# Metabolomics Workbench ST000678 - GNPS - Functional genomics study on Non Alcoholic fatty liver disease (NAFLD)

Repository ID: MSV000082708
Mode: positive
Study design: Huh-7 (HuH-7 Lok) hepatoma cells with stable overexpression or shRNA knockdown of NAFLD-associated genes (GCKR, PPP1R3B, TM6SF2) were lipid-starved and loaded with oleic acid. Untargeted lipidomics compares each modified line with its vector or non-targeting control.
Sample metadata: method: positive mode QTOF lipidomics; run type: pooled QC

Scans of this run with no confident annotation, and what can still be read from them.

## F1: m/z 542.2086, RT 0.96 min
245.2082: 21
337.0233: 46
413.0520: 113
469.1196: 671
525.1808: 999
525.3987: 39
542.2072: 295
Precursor loses NH3 to 525.1808.

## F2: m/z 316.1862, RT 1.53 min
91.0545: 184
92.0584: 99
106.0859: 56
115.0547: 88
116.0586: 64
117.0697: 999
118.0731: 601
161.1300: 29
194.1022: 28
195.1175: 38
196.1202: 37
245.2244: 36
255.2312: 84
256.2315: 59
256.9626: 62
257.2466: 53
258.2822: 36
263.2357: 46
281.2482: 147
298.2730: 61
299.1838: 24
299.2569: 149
Small ions: 117.0697 C9H9+, 115.0547 C9H7+, 106.0859 C4H12NO2+, 91.0545 C7H7+. Ranked ion formulas (unconfirmed): C14H26N3O5+ (score 0.16, explains 54%).

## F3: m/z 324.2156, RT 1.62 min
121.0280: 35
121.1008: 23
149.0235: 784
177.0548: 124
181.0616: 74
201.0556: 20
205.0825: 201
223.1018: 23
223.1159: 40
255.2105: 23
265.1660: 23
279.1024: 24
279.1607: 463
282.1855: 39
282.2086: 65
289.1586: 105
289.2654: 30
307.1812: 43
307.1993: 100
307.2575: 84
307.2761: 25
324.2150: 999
Best ion formula, uncertain: C18H30NO4+. This scan alone may not settle the call.

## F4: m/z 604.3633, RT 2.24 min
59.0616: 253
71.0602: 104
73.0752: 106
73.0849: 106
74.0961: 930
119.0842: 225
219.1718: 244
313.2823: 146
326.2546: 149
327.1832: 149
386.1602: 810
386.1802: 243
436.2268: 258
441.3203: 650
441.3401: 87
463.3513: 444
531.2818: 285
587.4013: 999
Small ions: 74.0961 C4H12N+, 73.0752 C3H9N2+, 71.0602 C3H7N2+.

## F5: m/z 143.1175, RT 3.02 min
59.0636: 727
60.0471: 57
84.0814: 387 (C5H10N+ loss of C2H5NO)
101.1070: 689 (C5H13N2+ loss of C2H2O)
102.0930: 222
143.1179: 999 (precursor)
Composition C7H15N2O+; not identified further.

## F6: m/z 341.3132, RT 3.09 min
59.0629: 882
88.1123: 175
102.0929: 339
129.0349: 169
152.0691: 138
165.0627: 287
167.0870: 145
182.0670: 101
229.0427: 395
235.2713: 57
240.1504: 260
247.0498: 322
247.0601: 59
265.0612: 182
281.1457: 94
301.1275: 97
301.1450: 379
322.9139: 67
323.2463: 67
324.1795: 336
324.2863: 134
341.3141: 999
Precursor loses NH3 to 324.2863. Small ions: 88.1123 C5H14N+.

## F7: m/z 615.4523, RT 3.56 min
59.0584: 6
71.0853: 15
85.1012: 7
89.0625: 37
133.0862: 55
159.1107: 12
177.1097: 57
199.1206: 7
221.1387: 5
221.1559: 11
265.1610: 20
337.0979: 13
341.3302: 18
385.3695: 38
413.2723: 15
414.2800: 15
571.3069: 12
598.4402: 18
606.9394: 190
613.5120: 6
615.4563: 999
Small ions: 133.0862 C6H13O3+, 71.0853 C5H11+.

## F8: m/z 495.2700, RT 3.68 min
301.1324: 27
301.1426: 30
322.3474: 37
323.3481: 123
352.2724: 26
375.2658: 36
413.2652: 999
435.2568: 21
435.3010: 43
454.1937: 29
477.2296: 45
Ranked ion formulas (unconfirmed): C25H39N2O8+ (score 0.09, explains 54%).

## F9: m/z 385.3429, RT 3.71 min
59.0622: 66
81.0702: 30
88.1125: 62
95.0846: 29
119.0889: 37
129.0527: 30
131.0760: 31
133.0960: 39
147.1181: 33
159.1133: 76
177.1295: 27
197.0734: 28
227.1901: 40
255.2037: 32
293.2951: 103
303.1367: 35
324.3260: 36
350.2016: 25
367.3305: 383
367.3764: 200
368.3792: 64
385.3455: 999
Precursor loses H2O to 367.3305. Small ions: 133.0960 C5H13N2O2+, 95.0846 C7H11+, 88.1125 C5H14N+, 81.0702 C6H9+.

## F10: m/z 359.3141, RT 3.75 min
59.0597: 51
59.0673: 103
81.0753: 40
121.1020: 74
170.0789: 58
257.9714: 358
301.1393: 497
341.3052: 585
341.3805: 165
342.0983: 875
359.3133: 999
Composition C21H43O4+; not identified further. This scan alone may not settle the call.

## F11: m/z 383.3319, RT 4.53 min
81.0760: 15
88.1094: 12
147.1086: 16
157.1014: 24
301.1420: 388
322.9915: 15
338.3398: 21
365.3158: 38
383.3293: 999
Best ion formula, uncertain: C27H43O+. May be an in-source fragment.

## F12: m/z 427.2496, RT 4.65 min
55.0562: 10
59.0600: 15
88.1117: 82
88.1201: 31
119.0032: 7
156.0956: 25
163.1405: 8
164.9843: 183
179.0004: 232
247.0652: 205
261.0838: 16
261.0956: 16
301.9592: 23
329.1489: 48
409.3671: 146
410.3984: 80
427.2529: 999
Small ions: 88.1117 C5H14N+, 59.0600 C2H7N2+.

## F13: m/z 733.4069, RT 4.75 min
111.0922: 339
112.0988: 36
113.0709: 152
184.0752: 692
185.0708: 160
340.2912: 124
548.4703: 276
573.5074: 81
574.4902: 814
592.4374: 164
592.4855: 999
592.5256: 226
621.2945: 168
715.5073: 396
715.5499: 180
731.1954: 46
Small ions: 113.0709 C5H9N2O+, 111.0922 C6H11N2+.

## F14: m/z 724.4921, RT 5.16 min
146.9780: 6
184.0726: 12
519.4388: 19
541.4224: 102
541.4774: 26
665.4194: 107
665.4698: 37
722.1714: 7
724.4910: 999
Composition C38H72NNaO8P+; not identified further.

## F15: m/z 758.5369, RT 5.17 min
184.0720: 52 (C5H15NO4P+)
313.2667: 9
339.2847: 38
495.4310: 16
517.4152: 30
517.4492: 12
573.4888: 203 (C37H65O4+ loss of C4H12NO5P)
575.4867: 11
599.4653: 23
599.5125: 82 (C36H72O4P+ loss of C5H5NO5)
617.4180: 10 (C33H62O8P+ loss of C8H15NO)
617.4598: 23
617.5142: 206 (C39H69O5+ loss of C2H8NO4P)
641.4167: 56 (C35H62O8P+ loss of C6H15NO)
641.4496: 8
698.5245: 17
699.5104: 8
700.4926: 242 (C38H71NO8P+ loss of C3H6O)
740.5195: 120 (C41H75NO8P+ loss of H2O)
741.5757: 9
756.0997: 10
758.5324: 999 (precursor)
Best ion formula, uncertain: C41H77NO9P+. This scan alone may not settle the call.

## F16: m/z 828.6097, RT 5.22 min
184.0725: 859 (C5H15NO4P+)
304.0997: 95
385.2780: 89
386.2803: 244 (C21H41NO3P+)
393.2842: 84
489.2534: 161
490.2499: 81
503.3305: 82 (C23H52O9P+)
516.2856: 152 (C26H45O8P+•)
550.4985: 100 (C31H69NO4P+)
551.4968: 121
585.3539: 117 (C31H54O8P+)
611.3347: 120
645.5266: 177
645.5482: 123
655.3552: 109
670.4064: 110
728.5319: 164 (C41H77O8P+•)
768.4814: 84
769.5220: 227
770.5616: 257
810.5969: 999 (C46H85NO8P+ loss of H2O)
Tentatively the lipid PC 38:3;O (C46H86NO9P, [M+H]+). This scan alone may not settle the call.

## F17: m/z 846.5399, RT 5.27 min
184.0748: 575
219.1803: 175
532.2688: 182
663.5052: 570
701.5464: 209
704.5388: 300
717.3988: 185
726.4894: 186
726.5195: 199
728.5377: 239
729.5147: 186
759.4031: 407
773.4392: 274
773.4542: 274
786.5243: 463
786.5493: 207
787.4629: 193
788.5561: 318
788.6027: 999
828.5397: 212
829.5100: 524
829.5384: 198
Precursor loses NH3 to 829.5100, C3H9N to 787.4629.

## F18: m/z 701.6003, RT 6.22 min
252.2720: 22
264.2675: 223 (C18H34N+)
265.2707: 182
502.5092: 25
503.5045: 102
520.5085: 97 (C34H66NO2+ loss of C6H16NO3P)
521.5125: 352
539.5259: 41
683.5630: 999
Best ion formula, uncertain: C40H82N2O5P+. Another ion of the same compound would help confirm this.

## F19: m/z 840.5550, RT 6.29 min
184.0721: 41 (C5H15NO4P+)
413.3048: 20
627.5217: 11
653.5300: 15
653.5654: 13
654.5372: 35
654.5619: 62
655.5589: 445
699.5322: 467
780.4723: 21
780.5050: 12
782.5623: 400 (C48H79O6P+•)
837.9488: 11
840.5588: 999 (precursor)
Composition C49H79NO8P+; not identified further. Class: Glycerophospholipids. This scan alone may not settle the call.

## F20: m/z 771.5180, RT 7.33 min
341.3052: 125 (C21H41O3+)
342.3093: 119
629.5508: 221 (C41H73O4+ loss of CH3O6P)
630.5529: 999
Best ion formula, uncertain: C42H76O10P+.

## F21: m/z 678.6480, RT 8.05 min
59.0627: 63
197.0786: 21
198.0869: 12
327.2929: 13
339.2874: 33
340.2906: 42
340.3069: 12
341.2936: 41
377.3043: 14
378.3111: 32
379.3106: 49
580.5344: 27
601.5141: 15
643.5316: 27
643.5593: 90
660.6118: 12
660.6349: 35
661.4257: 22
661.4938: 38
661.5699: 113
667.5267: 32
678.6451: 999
Precursor loses H2O to 660.6349.

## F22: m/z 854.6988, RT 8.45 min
184.0730: 107 (C5H15NO4P+)
425.3971: 6
426.4026: 8
427.4039: 8
711.6207: 11
712.6335: 23 (C43H87NO4P+ loss of C7H10O3)
713.6349: 240
795.6321: 5
854.6946: 999 (precursor)
Best ion formula, uncertain: C50H97NO7P+.
